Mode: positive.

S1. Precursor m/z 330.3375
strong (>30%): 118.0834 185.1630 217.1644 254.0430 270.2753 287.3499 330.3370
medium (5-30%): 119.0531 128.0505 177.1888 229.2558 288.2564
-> Ion formula probably C20H44NO2+. Much of the strong signal is not assigned to this ion. Retention 25.5 min.

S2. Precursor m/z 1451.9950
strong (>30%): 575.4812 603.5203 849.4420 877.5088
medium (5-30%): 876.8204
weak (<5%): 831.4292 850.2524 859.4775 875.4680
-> Ion formula probably C79H146NaO17P2+. This scan alone may not settle the call. Much of the strong signal is not assigned to this ion. Retention 25.5 min.

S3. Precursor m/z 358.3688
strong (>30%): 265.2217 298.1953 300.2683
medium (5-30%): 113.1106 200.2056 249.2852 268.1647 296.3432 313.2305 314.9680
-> Ion formula probably C22H48NO2+. Retention 25.6 min.

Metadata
Organism: Homo sapiens
Mass spectrometer: LTQ Orbitrap Velos
Study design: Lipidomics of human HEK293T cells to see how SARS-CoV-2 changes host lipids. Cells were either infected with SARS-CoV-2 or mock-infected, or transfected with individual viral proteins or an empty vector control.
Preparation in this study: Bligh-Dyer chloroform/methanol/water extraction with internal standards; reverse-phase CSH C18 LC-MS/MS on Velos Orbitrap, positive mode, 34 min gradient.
Sample metadata: material: cells; treatment: viral protein NSP5 C145A mutant plasmid; strain: HEK293T; time: 48 h
Data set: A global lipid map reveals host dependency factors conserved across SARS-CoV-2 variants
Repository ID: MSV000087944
